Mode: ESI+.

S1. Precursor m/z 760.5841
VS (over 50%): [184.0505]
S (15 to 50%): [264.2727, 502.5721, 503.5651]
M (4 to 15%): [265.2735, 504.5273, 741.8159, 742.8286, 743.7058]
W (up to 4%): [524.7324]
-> Tentative composition C42H83NO8P+. Elutes at 68.2 min.

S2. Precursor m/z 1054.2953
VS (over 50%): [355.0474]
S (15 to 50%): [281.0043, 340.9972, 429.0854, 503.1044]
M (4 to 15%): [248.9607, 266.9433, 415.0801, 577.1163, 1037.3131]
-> Likely siloxane background ion. This scan alone may not settle the call. Confidence 0.93. Elutes at 68.6 min.

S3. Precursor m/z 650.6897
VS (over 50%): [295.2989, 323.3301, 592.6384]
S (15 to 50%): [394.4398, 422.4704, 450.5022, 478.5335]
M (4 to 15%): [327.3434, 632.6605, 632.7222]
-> Unassigned. Elutes at 68.7 min.

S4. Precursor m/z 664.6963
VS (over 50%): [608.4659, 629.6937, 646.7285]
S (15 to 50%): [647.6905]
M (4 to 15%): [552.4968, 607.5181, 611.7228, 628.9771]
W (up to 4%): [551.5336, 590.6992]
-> The ion is C44H90NO2+. This scan alone may not settle the call. Some main peaks are unassigned, so the spectrum may be mixed. Elutes at 68.5 min.

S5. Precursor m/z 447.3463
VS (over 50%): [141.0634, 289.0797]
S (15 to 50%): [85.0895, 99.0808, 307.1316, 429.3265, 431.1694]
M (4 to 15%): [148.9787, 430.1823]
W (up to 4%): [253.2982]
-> Tentative composition C28H47O4+. Some main peaks are unassigned, so the spectrum may be mixed. Elutes at 68.8 min.

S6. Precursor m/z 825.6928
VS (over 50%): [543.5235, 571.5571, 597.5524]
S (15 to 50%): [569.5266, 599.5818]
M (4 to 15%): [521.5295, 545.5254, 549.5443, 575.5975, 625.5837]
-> The ion is C51H94NaO6+. This scan alone may not settle the call. Elutes at 70.1 min.

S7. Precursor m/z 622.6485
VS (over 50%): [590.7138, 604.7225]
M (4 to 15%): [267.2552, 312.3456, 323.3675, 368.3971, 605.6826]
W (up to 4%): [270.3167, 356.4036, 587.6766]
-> Tentative composition C41H84NO2+. This scan alone may not settle the call. Some main peaks are unassigned, so the spectrum may be mixed. Elutes at 67.8 min.

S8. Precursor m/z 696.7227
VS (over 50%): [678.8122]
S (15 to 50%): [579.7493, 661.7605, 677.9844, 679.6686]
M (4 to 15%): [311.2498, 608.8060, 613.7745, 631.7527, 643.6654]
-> Likely inorganic or metal-containing ion. Confidence 0.65. Elutes at 68.8 min.

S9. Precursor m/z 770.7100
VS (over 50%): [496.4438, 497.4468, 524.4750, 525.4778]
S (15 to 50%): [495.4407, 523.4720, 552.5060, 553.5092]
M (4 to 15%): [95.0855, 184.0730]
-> Fragments with one fitting formula: 95.0855 C7H11+. Elutes at 69.9 min.

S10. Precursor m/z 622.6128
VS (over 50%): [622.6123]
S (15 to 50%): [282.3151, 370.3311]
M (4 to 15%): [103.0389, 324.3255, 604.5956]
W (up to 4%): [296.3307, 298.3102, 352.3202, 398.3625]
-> Ranked ion formulas (unconfirmed): C40H80NO3+ 0.70. The first would be C40H79NO3 as [M+H]+. Assuming C40H80NO3+: assigned ions: 398.3625 C24H48NO3+, 370.3311 C22H44NO3+, 352.3202 C22H42NO2+, 324.3255 C21H42NO+, 298.3102 C19H40NO+, 296.3307 C20H42N+, 282.3151 C19H40N+, 103.0389 C4H7O3+. Elutes at 69.3 min.

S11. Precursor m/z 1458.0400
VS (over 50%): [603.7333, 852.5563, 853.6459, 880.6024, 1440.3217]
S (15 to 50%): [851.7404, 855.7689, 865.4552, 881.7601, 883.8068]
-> Tentative composition C81H151O17P2+. This ion alone may not settle the call. Some main peaks are unassigned, so the spectrum may be mixed. Elutes at 68.4 min.

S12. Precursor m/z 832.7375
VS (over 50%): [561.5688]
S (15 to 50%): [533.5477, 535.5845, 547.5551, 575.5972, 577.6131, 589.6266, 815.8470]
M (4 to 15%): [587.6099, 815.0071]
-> Tentative composition C52H98NO6+. Elutes at 69.7 min.

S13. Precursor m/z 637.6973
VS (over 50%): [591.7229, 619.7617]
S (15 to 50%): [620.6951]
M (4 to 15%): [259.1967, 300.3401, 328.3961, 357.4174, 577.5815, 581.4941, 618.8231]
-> Likely inorganic or metal-containing ion. Confidence 0.65. Elutes at 69.2 min.

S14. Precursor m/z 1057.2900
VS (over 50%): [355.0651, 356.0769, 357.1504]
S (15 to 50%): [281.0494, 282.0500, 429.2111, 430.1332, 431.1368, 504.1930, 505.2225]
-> Likely siloxane background ion. This scan alone may not settle the call. Confidence 0.93. Elutes at 68.7 min.

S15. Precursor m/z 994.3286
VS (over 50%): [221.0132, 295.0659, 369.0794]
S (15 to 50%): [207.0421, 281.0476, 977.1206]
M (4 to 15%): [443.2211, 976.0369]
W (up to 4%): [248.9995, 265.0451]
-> Likely siloxane background ion. This scan alone may not settle the call. Confidence 0.93. Elutes at 68.5 min.

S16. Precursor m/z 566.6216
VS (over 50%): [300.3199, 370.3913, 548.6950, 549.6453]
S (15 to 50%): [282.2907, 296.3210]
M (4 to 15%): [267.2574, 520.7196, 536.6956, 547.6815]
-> Tentative composition C38H80NO+. This scan alone may not settle the call. Elutes at 68.1 min.

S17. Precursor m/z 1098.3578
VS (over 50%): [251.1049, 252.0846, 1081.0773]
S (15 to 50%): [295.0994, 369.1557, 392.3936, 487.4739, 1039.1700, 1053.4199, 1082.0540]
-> Likely siloxane background ion. This scan alone may not settle the call. Confidence 0.93. Elutes at 68.3 min.

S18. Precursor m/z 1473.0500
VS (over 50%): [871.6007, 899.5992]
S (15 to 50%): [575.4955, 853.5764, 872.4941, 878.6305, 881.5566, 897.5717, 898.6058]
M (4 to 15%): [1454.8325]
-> Tentative composition C81H152NO17P2+. Some main peaks are unassigned, so the spectrum may be mixed. Elutes at 68.8 min.

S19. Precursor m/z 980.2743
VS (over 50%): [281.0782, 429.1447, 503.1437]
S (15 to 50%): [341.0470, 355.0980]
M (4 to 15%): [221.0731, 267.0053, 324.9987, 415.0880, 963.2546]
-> Likely siloxane background ion. This scan alone may not settle the call. Confidence 0.93. Elutes at 67.8 min.

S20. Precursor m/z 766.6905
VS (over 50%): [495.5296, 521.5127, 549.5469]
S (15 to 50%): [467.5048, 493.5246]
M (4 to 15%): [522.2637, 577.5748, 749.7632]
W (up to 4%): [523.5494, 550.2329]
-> The ion is C47H92NO6+. This scan alone may not settle the call. Elutes at 68.9 min.

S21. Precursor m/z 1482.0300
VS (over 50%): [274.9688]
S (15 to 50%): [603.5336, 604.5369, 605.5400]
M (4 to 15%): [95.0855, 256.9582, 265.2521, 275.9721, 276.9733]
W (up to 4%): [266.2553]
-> Tentative composition C81H150NaO17P2+. Likely class: Glycerophospholipids. What was isolated is the M+2 isotope of that ion. Confidence 0.74. Elutes at 67.9 min.

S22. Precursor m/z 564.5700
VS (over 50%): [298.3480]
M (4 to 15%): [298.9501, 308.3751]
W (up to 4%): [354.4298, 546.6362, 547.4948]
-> Tentative composition C37H74NO2+. Elutes at 68.9 min.

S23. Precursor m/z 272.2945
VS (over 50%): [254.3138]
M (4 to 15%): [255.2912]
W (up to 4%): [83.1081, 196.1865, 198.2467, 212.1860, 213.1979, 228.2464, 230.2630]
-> Tentative composition C17H38NO+. Some main peaks are unassigned, so the spectrum may be mixed. Elutes at 69.1 min.

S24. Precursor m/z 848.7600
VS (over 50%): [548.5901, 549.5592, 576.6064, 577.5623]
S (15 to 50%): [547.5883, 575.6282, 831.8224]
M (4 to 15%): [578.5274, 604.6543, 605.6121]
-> The ion is C53H100NO6+. What was isolated is the M+2 isotope of that ion. Confidence 0.92. Elutes at 70.0 min.

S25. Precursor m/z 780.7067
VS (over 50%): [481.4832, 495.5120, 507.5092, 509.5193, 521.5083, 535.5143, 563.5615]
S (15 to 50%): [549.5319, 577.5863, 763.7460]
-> The ion is C48H94NO6+. This scan alone may not settle the call. Elutes at 69.5 min.

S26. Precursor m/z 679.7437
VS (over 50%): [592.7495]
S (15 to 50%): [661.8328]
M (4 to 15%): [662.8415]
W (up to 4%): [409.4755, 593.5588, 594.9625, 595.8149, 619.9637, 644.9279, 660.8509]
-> Likely inorganic or metal-containing ion. Confidence 0.65. Elutes at 68.6 min.

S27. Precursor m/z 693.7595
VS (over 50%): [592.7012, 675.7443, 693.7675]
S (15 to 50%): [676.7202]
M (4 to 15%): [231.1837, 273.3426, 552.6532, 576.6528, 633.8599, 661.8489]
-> Likely inorganic or metal-containing ion. Confidence 0.65. Elutes at 68.7 min.

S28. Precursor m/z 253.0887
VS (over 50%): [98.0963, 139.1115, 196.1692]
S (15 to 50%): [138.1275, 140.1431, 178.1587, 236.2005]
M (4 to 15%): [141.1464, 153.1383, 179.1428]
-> Fragments with one fitting formula: 139.1115 C9H15O+. Elutes at 68.3 min.

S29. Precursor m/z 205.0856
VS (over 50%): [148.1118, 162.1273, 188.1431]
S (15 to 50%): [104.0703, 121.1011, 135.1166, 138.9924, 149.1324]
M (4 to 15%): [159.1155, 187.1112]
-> The ion is C12H13O3+. This scan alone may not settle the call. Elutes at 68.3 min.

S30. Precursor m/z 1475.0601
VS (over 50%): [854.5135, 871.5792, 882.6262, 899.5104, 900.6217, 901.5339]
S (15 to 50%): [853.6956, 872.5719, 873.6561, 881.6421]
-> Tentative composition C81H154NO17P2+. This ion alone may not settle the call. Some main peaks are unassigned, so the spectrum may be mixed. Elutes at 68.2 min.

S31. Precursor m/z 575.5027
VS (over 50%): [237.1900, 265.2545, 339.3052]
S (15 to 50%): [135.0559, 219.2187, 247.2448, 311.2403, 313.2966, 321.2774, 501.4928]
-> Tentative composition C37H67O4+. Elutes at 70.1 min.

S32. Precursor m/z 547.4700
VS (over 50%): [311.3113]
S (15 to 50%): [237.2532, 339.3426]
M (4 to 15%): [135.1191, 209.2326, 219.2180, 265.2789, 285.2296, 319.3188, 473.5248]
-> The ion is C35H63O4+. This scan alone may not settle the call. Some main peaks are unassigned, so the spectrum may be mixed. Elutes at 70.1 min.

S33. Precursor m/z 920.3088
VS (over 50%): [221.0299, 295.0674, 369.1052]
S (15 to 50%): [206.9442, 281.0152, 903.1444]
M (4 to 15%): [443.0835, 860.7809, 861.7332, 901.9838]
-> Likely siloxane background ion. This scan alone may not settle the call. Confidence 0.93. Elutes at 67.9 min.

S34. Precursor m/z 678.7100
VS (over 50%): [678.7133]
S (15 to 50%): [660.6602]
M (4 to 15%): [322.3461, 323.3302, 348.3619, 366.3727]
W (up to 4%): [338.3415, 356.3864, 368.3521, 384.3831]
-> Unknown. Elutes at 68.8 min.

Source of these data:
Organism: Homo sapiens
MS platform: LTQ Orbitrap Velos
Run details: extract: MPLEx chloroform/methanol, organic phase; time: 0 h; material: primary human airway epithelial cells; treatment: icMERS-CoV infection; method: lipidomics, positive mode, LTQ Orbitrap Velos, HSS T3 column
Title: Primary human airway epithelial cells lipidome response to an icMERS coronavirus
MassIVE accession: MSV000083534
